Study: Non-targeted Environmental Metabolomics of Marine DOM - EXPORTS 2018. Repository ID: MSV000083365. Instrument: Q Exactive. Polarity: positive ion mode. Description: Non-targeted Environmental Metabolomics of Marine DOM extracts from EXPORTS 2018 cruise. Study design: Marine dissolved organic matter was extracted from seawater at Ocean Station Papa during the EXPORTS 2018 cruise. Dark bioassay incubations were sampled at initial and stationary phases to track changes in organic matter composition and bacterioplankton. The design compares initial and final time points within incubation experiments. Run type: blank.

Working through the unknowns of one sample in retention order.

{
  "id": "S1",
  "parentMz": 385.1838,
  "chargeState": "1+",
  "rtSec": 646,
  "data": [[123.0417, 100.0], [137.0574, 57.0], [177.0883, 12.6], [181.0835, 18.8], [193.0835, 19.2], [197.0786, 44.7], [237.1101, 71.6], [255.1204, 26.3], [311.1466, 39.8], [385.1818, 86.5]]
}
Ion formula probably C17H30NaO8+. Estimated probability 0.62.
Assigned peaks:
177.0883 C9H14NaO2+
197.0786 C8H14NaO4+
255.1204 C11H20NaO5+
311.1466 C14H24NaO6+
385.1818 C17H30NaO8+ (precursor)

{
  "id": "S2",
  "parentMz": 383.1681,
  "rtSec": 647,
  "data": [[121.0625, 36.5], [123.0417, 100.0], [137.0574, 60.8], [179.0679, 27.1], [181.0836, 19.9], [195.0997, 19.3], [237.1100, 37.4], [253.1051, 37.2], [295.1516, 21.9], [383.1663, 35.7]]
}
Likely formula C17H28O8 ([M+Na]+, ion C17H28NaO8+). Estimated probability 0.83.
Assigned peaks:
121.0625 C6H10NaO+
195.0997 C9H16NaO3+
253.1051 C11H18NaO5+
295.1516 C14H24NaO5+
383.1663 C17H28NaO8+ (precursor)

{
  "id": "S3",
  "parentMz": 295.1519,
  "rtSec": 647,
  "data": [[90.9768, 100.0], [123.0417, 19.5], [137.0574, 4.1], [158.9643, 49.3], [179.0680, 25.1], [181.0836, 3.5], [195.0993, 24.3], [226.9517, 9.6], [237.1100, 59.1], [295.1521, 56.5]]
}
Ion formula probably C14H24NaO5+.

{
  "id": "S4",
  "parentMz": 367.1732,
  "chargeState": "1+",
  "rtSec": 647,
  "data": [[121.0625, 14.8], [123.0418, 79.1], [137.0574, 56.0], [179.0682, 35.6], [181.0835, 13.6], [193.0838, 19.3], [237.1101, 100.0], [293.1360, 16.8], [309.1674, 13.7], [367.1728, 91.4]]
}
Likely formula C17H28O7 ([M+Na]+, ion C17H28NaO7+). Estimated probability 0.85.
Assigned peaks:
121.0625 C6H10NaO+
293.1360 C14H22NaO5+
309.1674 C15H26NaO5+
367.1728 C17H28NaO7+ (precursor)

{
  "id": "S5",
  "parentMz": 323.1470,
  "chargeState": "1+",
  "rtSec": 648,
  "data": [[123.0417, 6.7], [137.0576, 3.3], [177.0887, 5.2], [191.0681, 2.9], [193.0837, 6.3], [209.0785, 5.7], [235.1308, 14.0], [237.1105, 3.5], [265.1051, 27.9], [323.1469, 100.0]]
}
Likely formula C15H24O6 ([M+Na]+, ion C15H24NaO6+). Estimated probability 0.89.
Assigned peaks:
177.0887 C9H14NaO2+
191.0681 C9H12NaO3+
209.0785 C9H14NaO4+
235.1308 C12H20NaO3+
265.1051 C12H18NaO5+
323.1469 C15H24NaO6+ (precursor)

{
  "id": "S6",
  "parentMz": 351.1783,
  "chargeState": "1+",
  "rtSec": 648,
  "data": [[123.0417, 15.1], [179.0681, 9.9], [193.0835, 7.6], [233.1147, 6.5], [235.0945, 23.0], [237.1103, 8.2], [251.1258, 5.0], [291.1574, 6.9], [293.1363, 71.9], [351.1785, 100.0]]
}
Likely formula C17H28O6 ([M+Na]+, ion C17H28NaO6+). Estimated probability 0.87.
Assigned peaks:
233.1147 C12H18NaO3+
235.0945 C11H16NaO4+
251.1258 C12H20NaO4+
291.1574 C15H24NaO4+
293.1363 C14H22NaO5+
351.1785 C17H28NaO6+ (precursor)

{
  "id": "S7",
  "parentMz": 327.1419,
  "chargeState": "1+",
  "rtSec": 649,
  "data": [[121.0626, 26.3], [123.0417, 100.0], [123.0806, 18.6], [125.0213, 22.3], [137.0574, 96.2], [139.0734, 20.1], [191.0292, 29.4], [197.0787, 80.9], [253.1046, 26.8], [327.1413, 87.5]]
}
Ion formula probably C14H24NaO7+. Estimated probability 0.62.
Assigned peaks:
121.0626 C6H10NaO+
125.0213 C4H6NaO3+
139.0734 C6H12NaO2+
197.0787 C8H14NaO4+
253.1046 C11H18NaO5+
327.1413 C14H24NaO7+ (precursor)

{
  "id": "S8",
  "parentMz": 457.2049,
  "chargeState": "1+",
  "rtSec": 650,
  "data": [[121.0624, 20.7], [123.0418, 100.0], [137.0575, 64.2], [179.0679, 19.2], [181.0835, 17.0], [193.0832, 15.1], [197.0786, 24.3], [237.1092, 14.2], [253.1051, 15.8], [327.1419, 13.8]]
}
Likely formula C20H34O10 ([M+Na]+, ion C20H34NaO10+). Estimated probability 0.86.
Assigned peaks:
121.0624 C6H10NaO+
197.0786 C8H14NaO4+
253.1051 C11H18NaO5+
327.1419 C14H24NaO7+

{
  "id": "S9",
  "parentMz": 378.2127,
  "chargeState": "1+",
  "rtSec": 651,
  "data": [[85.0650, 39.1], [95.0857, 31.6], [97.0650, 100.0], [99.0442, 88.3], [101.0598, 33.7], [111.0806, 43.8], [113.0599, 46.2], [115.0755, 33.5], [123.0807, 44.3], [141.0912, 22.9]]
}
Ion formula probably C17H32NO8+. Estimated probability 0.68.
Assigned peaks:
85.0650 C5H9O+
95.0857 C7H11+
97.0650 C6H9O+
99.0442 C5H7O2+
101.0598 C5H9O2+
111.0806 C7H11O+
113.0599 C6H9O2+
115.0755 C6H11O2+
141.0912 C8H13O2+

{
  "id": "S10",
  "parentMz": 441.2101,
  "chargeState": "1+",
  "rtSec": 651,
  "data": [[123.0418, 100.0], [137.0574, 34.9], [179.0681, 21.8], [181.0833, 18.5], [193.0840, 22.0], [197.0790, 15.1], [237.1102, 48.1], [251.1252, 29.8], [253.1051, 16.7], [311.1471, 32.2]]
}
Likely formula C20H34O9 ([M+Na]+, ion C20H34NaO9+). Estimated probability 0.87.
Assigned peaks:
197.0790 C8H14NaO4+
251.1252 C12H20NaO4+
253.1051 C11H18NaO5+
311.1471 C14H24NaO6+

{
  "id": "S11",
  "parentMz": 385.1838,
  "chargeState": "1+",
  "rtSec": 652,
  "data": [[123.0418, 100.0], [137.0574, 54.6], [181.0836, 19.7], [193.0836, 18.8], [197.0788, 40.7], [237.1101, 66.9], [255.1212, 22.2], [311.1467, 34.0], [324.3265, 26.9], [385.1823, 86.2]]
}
Ion formula probably C17H30NaO8+. Estimated probability 0.62.
Assigned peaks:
197.0788 C8H14NaO4+
255.1212 C11H20NaO5+
311.1467 C14H24NaO6+
385.1823 C17H30NaO8+ (precursor)

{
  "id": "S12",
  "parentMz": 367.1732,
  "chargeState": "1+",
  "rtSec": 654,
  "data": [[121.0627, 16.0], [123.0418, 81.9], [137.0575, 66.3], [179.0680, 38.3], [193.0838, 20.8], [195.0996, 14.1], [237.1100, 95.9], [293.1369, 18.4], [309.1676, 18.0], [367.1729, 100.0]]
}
Likely formula C17H28O7 ([M+Na]+, ion C17H28NaO7+). Estimated probability 0.84.
Assigned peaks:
121.0627 C6H10NaO+
195.0996 C9H16NaO3+
293.1369 C14H22NaO5+
309.1676 C15H26NaO5+
367.1729 C17H28NaO7+ (precursor)

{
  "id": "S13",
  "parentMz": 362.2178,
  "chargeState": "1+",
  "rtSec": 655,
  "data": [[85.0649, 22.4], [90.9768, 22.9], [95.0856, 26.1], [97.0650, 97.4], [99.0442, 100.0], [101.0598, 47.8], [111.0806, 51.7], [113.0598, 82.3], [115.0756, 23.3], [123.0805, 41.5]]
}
Likely formula C17H28O7 ([M+NH4]+, ion C17H32NO7+). Estimated probability 0.84.
Assigned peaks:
85.0649 C5H9O+
95.0856 C7H11+
97.0650 C6H9O+
99.0442 C5H7O2+
101.0598 C5H9O2+
111.0806 C7H11O+
113.0598 C6H9O2+
115.0756 C6H11O2+

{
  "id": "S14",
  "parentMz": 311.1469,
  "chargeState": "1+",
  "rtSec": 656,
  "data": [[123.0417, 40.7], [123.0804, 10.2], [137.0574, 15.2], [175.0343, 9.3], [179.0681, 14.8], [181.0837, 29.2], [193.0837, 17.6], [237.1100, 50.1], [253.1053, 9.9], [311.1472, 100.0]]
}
Likely formula C14H24O6 ([M+Na]+, ion C14H24NaO6+). Estimated probability 0.86.
Assigned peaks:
253.1053 C11H18NaO5+
311.1472 C14H24NaO6+ (precursor)

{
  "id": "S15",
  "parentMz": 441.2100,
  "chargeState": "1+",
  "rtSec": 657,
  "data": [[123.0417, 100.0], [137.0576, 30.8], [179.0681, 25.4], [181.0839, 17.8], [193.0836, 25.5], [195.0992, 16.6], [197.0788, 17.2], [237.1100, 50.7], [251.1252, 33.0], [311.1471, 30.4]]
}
Likely formula C20H34O9 ([M+Na]+, ion C20H34NaO9+). Estimated probability 0.86.
Assigned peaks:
195.0992 C9H16NaO3+
197.0788 C8H14NaO4+
251.1252 C12H20NaO4+
311.1471 C14H24NaO6+

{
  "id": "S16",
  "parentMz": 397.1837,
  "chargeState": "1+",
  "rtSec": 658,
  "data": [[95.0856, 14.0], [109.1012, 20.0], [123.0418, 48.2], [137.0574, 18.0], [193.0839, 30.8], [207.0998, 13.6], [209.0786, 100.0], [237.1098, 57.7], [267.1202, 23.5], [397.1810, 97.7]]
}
Small ions: 109.1012 C8H13+, 95.0856 C7H11+.

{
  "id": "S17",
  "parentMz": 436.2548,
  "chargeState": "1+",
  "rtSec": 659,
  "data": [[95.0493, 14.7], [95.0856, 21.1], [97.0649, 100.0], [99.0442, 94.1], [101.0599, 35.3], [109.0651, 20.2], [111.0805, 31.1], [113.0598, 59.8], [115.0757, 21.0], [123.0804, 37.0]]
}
Likely formula C20H34O9 ([M+NH4]+, ion C20H38NO9+). Estimated probability 0.87.
Assigned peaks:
95.0493 C6H7O+
95.0856 C7H11+
97.0649 C6H9O+
99.0442 C5H7O2+
101.0599 C5H9O2+
109.0651 C7H9O+
111.0805 C7H11O+
113.0598 C6H9O2+
115.0757 C6H11O2+

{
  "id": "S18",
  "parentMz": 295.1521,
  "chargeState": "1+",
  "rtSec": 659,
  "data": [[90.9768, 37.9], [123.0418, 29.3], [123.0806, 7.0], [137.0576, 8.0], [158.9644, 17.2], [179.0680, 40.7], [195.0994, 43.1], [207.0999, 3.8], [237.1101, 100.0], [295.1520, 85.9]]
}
Ion formula probably C14H24NaO5+. Estimated probability 0.58.
Assigned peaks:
195.0994 C9H16NaO3+
295.1520 C14H24NaO5+ (precursor)

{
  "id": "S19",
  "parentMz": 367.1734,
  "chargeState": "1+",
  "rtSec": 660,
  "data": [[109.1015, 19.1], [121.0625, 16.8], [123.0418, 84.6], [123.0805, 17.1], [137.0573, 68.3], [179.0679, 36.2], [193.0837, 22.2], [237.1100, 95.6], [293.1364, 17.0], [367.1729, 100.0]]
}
Likely formula C17H28O7 ([M+Na]+, ion C17H28NaO7+). Estimated probability 0.83.
Assigned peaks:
109.1015 C8H13+
121.0625 C6H10NaO+
293.1364 C14H22NaO5+
367.1729 C17H28NaO7+ (precursor)

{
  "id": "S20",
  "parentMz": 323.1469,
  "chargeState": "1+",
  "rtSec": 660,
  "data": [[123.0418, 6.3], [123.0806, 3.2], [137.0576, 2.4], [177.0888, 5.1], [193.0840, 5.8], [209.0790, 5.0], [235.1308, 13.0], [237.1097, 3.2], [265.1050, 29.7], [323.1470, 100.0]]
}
Likely formula C15H24O6 ([M+Na]+, ion C15H24NaO6+). Estimated probability 0.88.
Assigned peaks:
177.0888 C9H14NaO2+
209.0790 C9H14NaO4+
235.1308 C12H20NaO3+
265.1050 C12H18NaO5+
323.1470 C15H24NaO6+ (precursor)

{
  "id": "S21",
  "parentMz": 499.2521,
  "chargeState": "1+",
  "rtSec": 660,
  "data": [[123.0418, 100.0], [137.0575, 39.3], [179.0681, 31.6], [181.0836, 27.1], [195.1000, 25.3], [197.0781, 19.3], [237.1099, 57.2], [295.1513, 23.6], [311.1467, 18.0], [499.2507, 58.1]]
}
Ion formula probably C23H40NaO10+. Estimated probability 0.75.
Assigned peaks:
195.1000 C9H16NaO3+
197.0781 C8H14NaO4+
295.1513 C14H24NaO5+
311.1467 C14H24NaO6+
499.2507 C23H40NaO10+ (precursor)

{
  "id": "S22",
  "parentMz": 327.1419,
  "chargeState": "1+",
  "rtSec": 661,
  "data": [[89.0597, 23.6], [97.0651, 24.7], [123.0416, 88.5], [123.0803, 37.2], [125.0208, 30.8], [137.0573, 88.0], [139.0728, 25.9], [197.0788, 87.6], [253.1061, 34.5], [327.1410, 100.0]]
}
Likely formula C14H24O7 ([M+Na]+, ion C14H24NaO7+). A better scan would help confirm this. Estimated probability 0.76.
Assigned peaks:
89.0597 C4H9O2+
97.0651 C6H9O+
125.0208 C4H6NaO3+
139.0728 C6H12NaO2+
197.0788 C8H14NaO4+
327.1410 C14H24NaO7+ (precursor)

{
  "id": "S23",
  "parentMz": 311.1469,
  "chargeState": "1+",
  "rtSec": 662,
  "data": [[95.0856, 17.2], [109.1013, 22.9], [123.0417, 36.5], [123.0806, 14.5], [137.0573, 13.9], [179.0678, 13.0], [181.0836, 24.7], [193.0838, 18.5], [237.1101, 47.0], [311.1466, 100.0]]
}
Likely formula C14H24O6 ([M+Na]+, ion C14H24NaO6+). Estimated probability 0.83.
Assigned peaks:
95.0856 C7H11+
109.1013 C8H13+
311.1466 C14H24NaO6+ (precursor)

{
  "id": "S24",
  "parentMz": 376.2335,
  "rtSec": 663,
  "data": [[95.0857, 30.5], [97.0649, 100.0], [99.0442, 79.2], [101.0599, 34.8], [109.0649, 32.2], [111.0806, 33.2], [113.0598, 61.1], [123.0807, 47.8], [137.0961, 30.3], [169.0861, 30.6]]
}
Ion formula probably C18H34NO7+. Estimated probability 0.68.
Assigned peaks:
95.0857 C7H11+
97.0649 C6H9O+
99.0442 C5H7O2+
101.0599 C5H9O2+
109.0649 C7H9O+
111.0806 C7H11O+
113.0598 C6H9O2+
137.0961 C9H13O+
169.0861 C9H13O3+
Possible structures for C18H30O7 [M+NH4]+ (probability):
COC(=O)C=C(C)C(O)C1OCC(CC=CC(C)C(C)O)C(O)C1O (9%)
COC(=O)C=C(C)CC1OCC(O)(CC=CC(C)C(C)O)C(O)C1O (3%)
not listed (88%)

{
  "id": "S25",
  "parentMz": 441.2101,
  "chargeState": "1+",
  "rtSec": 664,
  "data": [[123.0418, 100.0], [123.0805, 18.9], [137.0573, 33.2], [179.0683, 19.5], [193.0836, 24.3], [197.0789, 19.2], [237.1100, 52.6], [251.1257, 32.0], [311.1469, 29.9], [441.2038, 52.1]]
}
Candidate ion formulas, none certain: C20H34NaO9+ (score 0.33, explains 100%).

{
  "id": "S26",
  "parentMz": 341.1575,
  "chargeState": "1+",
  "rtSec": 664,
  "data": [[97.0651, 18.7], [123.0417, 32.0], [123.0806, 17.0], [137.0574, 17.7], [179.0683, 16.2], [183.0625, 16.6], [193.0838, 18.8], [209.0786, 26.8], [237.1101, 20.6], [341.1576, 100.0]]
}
Likely formula C15H26O7 ([M+Na]+, ion C15H26NaO7+). Estimated probability 0.73.
Assigned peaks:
97.0651 C6H9O+
183.0625 C7H12NaO4+
209.0786 C9H14NaO4+
341.1576 C15H26NaO7+ (precursor)

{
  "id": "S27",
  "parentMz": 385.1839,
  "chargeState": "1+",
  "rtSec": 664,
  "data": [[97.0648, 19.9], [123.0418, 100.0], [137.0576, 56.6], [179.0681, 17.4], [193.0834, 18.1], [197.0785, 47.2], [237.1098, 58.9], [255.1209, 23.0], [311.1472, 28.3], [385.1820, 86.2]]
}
Ion formula probably C17H30NaO8+. Estimated probability 0.62.
Assigned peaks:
97.0648 C6H9O+
197.0785 C8H14NaO4+
255.1209 C11H20NaO5+
311.1472 C14H24NaO6+
385.1820 C17H30NaO8+ (precursor)

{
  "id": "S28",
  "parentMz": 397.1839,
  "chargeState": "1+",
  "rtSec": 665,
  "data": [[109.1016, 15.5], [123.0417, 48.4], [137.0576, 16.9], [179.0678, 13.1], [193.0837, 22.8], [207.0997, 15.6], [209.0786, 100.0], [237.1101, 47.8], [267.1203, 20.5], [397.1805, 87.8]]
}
Candidate ion formulas, none certain: C18H30NaO8+ (score 0.22, explains 100%). Small ions: 109.1016 C8H13+.

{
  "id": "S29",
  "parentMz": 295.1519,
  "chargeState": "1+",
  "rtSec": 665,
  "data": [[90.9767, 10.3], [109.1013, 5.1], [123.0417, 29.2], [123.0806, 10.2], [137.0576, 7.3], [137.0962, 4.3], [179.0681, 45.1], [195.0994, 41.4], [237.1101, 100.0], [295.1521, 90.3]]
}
Ion formula probably C14H24NaO5+. Estimated probability 0.58.
Assigned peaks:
109.1013 C8H13+
137.0962 C9H13O+
195.0994 C9H16NaO3+
295.1521 C14H24NaO5+ (precursor)

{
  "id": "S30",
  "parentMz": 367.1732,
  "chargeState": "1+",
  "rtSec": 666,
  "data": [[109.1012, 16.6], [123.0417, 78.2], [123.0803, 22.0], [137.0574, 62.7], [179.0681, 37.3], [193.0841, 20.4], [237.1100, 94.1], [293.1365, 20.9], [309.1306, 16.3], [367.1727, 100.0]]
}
Likely formula C17H28O7 ([M+Na]+, ion C17H28NaO7+). Estimated probability 0.83.
Assigned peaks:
109.1012 C8H13+
293.1365 C14H22NaO5+
309.1306 C14H22NaO6+
367.1727 C17H28NaO7+ (precursor)
